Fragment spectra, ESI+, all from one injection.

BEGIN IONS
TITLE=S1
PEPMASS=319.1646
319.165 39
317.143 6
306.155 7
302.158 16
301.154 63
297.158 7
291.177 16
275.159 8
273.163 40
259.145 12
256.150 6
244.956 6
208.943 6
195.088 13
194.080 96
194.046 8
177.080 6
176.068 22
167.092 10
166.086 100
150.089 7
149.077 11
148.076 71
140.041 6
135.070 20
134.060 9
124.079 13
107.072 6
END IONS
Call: Likely formula C17H22N2O4 ([M+H]+, ion C17H23N2O4+). A better scan would help confirm this. Estimated probability 0.85. tR 3.3 min.
Ranked candidates for C17H22N2O4 [M+H]+: CCc1c(Cc2[nH]c(C(=O)O)c(C)c2CC)[nH]c(C(=O)O)c1C (0.22); CCc1c(Cc2[nH]c(C(=O)O)c(CC)c2C)[nH]c(C(=O)O)c1C (0.03); not listed (0.75)
Peaks: 134.060 C8H8NO+ loss of C9H15NO3; 148.076 C9H10NO+ loss of C8H13NO3; 166.086 C9H12NO2+ loss of C8H11NO2; 194.046 C9H8NO4+ loss of C8H15N; 195.088 C10H13NO3+•; 259.145 C15H19N2O2+ loss of C2H4O2; 301.154 C17H21N2O3+ loss of H2O; 319.165 C17H23N2O4+ precursor

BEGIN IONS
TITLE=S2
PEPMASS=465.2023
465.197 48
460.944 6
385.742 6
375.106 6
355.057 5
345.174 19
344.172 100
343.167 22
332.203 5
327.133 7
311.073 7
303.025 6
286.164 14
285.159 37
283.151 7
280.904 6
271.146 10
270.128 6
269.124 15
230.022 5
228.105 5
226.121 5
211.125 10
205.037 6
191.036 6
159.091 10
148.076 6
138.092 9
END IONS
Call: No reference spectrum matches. No confident formula. Fragments with one fitting formula: 159.091 C10H11N2+, 138.092 C8H12NO+. tR 3.3 min.

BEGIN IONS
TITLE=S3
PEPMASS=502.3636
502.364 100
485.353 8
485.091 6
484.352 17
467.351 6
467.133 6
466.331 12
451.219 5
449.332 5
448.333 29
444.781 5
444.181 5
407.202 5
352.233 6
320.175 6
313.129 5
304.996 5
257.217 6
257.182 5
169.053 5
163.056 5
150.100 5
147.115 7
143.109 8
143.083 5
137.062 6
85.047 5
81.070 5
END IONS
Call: Tentative composition C29H48N3O4+. tR 3.8 min.

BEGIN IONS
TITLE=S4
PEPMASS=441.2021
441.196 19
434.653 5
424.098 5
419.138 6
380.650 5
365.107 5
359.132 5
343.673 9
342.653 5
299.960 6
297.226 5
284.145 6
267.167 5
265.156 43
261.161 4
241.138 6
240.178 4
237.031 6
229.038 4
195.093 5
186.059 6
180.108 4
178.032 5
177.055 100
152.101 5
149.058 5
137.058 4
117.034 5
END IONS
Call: Likely Diferuloyl putrescine, COc1cc(C=CC(=O)NCCCCNC(=O)C=Cc2ccc(O)c(OC)c2)ccc1O or a close isomer (C24H28N2O6, [M+H]+). Estimated probability 0.74. tR 3.5 min.
Ranked candidates for C24H28N2O6 [M+H]+: Diferuloyl putrescine, COc1cc(C=CC(=O)NCCCCNC(=O)C=Cc2ccc(O)c(OC)c2)ccc1O (0.45); COc1ccc(C=CC(=O)NCCCCNC(=O)C=Cc2ccc(OC)c(O)c2)cc1O (0.10); not listed (0.45)
Peaks: 117.034 C8H5O+; 177.055 C10H9O3+

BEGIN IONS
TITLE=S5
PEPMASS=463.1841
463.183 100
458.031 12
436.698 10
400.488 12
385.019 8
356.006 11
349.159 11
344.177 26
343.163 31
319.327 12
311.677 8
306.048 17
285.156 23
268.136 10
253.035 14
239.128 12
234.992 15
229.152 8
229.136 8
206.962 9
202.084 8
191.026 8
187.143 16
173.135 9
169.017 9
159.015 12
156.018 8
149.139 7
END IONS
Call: Tentative composition C24H28N2NaO6+. A better scan would help confirm this. tR 3.4 min.

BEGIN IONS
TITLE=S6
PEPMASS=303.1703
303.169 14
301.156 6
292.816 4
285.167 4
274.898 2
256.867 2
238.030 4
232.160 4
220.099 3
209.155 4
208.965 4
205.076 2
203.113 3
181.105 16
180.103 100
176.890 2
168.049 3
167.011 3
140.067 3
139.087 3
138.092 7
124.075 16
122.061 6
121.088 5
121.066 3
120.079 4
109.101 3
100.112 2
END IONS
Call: Likely formula C17H22N2O3 ([M+H]+, ion C17H23N2O3+). A better scan would help confirm this. Estimated probability 0.86. tR 3.2 min.
Peaks: 124.075 C7H10NO+ loss of C10H13NO2; 138.092 C8H12NO+ loss of C9H11NO2; 180.103 C10H14NO2+ loss of C7H9NO; 303.169 C17H23N2O3+ precursor

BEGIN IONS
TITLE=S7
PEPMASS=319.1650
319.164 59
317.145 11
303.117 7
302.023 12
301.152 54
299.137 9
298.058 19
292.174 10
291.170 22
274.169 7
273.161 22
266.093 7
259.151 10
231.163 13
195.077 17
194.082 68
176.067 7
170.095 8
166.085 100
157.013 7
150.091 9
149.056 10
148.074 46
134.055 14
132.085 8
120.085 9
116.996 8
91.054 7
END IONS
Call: Tentative composition C17H23N2O4+. Estimated probability 0.80. tR 3.3 min.
Ranked candidates for C17H22N2O4 [M+H]+: CCc1c(Cc2[nH]c(C(=O)O)c(C)c2CC)[nH]c(C(=O)O)c1C (0.14); not listed (0.86)
Peaks: 91.054 C7H7+; 149.056 C4H9N2O4+ loss of C13H14; 150.091 C9H12NO+ loss of C8H11NO3; 166.085 C9H12NO2+ loss of C8H11NO2; 194.082 C10H12NO3+ loss of C7H11NO; 195.077 C9H11N2O3+ loss of C8H12O; 291.170 C16H23N2O3+ loss of CO; 319.164 C17H23N2O4+ precursor

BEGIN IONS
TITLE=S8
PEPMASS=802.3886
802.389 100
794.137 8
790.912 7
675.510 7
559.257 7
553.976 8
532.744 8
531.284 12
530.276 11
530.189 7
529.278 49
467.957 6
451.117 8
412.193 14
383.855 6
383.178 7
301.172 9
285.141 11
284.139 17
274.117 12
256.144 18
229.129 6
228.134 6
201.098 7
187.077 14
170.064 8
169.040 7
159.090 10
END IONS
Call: Likely formula C40H51N9O9 ([M+H]+, ion C40H52N9O9+). Likely class: Carboxylic acids and derivatives. A better scan would help confirm this. Estimated probability 0.83. tR 3.5 min.
Ranked candidates for C40H51N9O9 [M+H]+: CC(C)C(NC(=O)C(CCC(N)=O)NC(=O)C(Cc1c[nH]c2ccccc12)NC(=O)C1CCCN1C(=O)C(Cc1c[nH]c2ccccc12)NC(=O)C(N)CO)C(=O)O (in silico) (0.14); not listed (0.86)
Peaks: 201.098 C7H13N4O3+; 228.134 C10H18N3O3+; 229.129 C9H17N4O3+; 256.144 C15H18N3O+; 284.139 C16H18N3O2+; 301.172 C9H25N4O7+; 412.193 C16H26N7O6+; 802.389 C40H52N9O9+ precursor

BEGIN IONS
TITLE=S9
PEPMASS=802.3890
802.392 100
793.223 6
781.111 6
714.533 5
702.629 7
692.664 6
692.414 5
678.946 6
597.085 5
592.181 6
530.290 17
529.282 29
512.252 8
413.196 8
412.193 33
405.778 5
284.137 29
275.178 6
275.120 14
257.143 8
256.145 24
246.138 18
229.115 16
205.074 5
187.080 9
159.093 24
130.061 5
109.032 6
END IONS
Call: Likely formula C40H51N9O9 ([M+H]+, ion C40H52N9O9+). Likely class: Carboxylic acids and derivatives. A better scan would help confirm this. Estimated probability 0.87. tR 3.5 min.
Peaks: 130.061 C4H8N3O2+; 205.074 C11H11NO3+•; 275.178 C21H23+; 284.137 C12H14N9+; 412.193 C16H26N7O6+; 592.181 C27H26N7O9+; 802.392 C40H52N9O9+ precursor

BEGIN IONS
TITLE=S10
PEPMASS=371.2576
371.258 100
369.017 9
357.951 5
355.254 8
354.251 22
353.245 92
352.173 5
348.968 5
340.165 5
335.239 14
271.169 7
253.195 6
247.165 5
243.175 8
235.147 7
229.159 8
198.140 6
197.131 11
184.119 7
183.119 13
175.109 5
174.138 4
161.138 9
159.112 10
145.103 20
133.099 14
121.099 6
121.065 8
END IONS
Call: Tentative composition C24H35O3+. tR 3.6 min.

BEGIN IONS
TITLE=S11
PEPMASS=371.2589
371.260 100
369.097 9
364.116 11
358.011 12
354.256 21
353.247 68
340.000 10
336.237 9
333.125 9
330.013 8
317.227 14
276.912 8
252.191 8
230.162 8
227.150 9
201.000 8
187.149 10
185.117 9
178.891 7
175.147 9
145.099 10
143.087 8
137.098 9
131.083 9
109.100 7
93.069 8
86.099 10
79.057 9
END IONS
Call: Ion formula C24H35O3+; adduct and structure open. A better scan would help confirm this. tR 3.6 min.

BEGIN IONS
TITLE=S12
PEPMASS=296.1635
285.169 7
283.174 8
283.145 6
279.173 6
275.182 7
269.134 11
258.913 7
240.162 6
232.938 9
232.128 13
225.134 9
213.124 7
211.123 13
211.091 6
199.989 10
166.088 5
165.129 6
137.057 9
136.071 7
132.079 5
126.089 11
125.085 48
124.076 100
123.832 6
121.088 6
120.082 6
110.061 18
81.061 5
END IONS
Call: Tentative composition C19H22NO2+. A better scan would help confirm this. tR 3.6 min.

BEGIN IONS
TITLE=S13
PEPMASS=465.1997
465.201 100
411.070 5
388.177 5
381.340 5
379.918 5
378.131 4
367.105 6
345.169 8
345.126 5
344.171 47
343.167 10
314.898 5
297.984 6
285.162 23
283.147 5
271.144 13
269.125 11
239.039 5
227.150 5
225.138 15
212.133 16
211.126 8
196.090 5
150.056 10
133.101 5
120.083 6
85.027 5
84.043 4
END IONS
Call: Tentative composition C24H30N2NaO6+. Another ion of the same compound would help confirm this. Estimated probability 0.74. tR 3.3 min.
Peaks: 84.043 C2H7NNaO+; 133.101 C10H13+; 225.138 C15H17N2+; 269.125 C14H18N2NaO2+ loss of C10H12O4; 271.144 C16H19N2O2+ loss of C8H11NaO4; 283.147 C22H19+ loss of C2H11N2NaO6; 343.167 C22H24NaO2+ loss of C2H6N2O4; 344.171 C17H25N2NaO4+•; 345.169 C20H25O5+ loss of C4H5N2NaO; 378.131 C20H21NNaO5+ loss of C4H9NO; 388.177 C21H26NO6+ loss of C3H4NNa; 465.201 C24H30N2NaO6+ precursor

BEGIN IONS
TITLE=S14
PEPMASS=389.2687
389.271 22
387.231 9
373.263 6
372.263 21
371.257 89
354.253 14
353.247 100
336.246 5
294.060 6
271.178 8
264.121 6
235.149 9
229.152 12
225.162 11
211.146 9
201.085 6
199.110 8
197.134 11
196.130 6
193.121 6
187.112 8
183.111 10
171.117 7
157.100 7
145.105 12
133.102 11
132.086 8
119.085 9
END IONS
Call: Likely formula C24H36O4 ([M+H]+, ion C24H37O4+). Likely class: Steroids and steroid derivatives. Estimated probability 0.82. tR 3.6 min.
Ranked candidates: 3,12-Diketocholanic acid, CC(CCC(=O)O)C1CCC2C3CCC4CC(=O)CCC4(C)C3CC(=O)C12C as [M+H]+ (0.12); 3beta,7alpha,12alpha-Trihydroxychol-5-en-24-oic Acid, CC(CCC(=O)O)C1CCC2C3C(O)C=C4CC(O)CCC4(C)C3CC(O)C12C as [M+H-H2O]+ (0.04); not listed (0.84)
Peaks: 119.085 C9H11+; 157.100 C12H13+; 171.117 C13H15+; 187.112 C13H15O+; 353.247 C24H33O2+ loss of 2 H2O; 371.257 C24H35O3+ loss of H2O; 389.271 C24H37O4+ precursor

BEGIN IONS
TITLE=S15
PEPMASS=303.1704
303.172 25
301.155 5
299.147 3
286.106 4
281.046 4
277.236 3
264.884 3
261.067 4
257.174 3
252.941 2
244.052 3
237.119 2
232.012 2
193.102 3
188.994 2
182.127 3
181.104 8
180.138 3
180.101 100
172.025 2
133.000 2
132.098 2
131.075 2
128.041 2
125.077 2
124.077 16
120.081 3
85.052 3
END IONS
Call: Likely formula C17H22N2O3 ([M+H]+, ion C17H23N2O3+). A better scan would help confirm this. Estimated probability 0.86. tR 3.2 min.
Peaks: 124.077 C7H10NO+ loss of C10H13NO2; 180.101 C10H14NO2+ loss of C7H9NO; 303.172 C17H23N2O3+ precursor

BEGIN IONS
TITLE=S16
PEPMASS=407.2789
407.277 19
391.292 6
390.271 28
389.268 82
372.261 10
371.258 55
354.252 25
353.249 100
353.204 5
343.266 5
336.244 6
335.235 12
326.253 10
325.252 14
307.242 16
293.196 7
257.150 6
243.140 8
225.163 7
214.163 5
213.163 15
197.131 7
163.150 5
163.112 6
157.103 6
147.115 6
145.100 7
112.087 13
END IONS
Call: Ion formula C24H39O5+; adduct and structure open. A better scan would help confirm this. Estimated probability 0.98. tR 3.8 min.
Peaks: 145.100 C11H13+; 163.112 C11H15O+; 213.163 C16H21+ loss of C8H18O5; 307.242 C23H31+ loss of CH8O5; 325.252 C23H33O+ loss of CH6O4; 353.249 C24H33O2+ loss of 3 H2O; 371.258 C24H35O3+ loss of 2 H2O; 389.268 C24H37O4+ loss of H2O; 407.277 C24H39O5+ precursor

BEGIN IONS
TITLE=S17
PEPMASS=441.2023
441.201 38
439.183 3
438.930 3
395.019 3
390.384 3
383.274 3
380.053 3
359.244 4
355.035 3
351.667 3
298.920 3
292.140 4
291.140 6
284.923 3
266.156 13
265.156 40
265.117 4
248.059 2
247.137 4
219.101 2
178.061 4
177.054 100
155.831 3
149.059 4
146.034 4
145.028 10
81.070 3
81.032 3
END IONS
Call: Likely Diferuloyl putrescine, COc1cc(C=CC(=O)NCCCCNC(=O)C=Cc2ccc(O)c(OC)c2)ccc1O or a close isomer (C24H28N2O6, [M+H]+). Likely class: Cinnamic acids and derivatives. Estimated probability 0.74. tR 3.5 min.
Ranked candidates for C24H28N2O6 [M+H]+: Diferuloyl putrescine, COc1cc(C=CC(=O)NCCCCNC(=O)C=Cc2ccc(O)c(OC)c2)ccc1O (0.45); COc1ccc(C=CC(=O)NCCCCNC(=O)C=Cc2ccc(OC)c(O)c2)cc1O (0.09); not listed (0.46)
Peaks: 145.028 C9H5O2+; 149.059 C9H9O2+; 177.054 C10H9O3+; 441.201 C24H29N2O6+ precursor

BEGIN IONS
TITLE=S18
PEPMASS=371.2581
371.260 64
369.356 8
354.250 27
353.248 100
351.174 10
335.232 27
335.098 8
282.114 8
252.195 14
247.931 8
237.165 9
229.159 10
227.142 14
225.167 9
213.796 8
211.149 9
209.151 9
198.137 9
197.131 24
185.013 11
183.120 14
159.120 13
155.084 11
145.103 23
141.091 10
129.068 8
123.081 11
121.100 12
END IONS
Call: Ion formula C24H35O3+; adduct and structure open. tR 3.6 min.

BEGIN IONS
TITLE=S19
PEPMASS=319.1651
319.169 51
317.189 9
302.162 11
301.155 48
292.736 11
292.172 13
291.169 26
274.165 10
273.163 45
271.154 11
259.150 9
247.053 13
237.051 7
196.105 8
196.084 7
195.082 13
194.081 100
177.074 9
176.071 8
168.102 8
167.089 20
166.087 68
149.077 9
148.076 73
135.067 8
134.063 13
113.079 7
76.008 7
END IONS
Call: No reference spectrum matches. Ranked ion formulas (unconfirmed): C17H23N2O4+ (49% of fragment height). If right, neutral C17H22N2O4, [M+H]+. If C17H23N2O4+: peaks explained: 301.155 C17H21N2O3+, 291.169 C16H23N2O3+, 194.081 C10H12NO3+, 176.071 C10H10NO2+, 168.102 C9H14NO2+, 166.087 C9H12NO2+, 148.076 C9H10NO+. Losses from the precursor: H2O to 301.155, CO to 291.169. tR 3.2 min.

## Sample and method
Organism or sample type: Homo sapiens
Mass spectrometer: impact
This injection: clinical group: healthy; material: feces; extract: ethanol-water (9:1); time: day 2; method: C18 reverse phase, ESI positive, Maxis Impact HD
Data set: Malawi Legume Study
Keywords: Stool, metabolomics
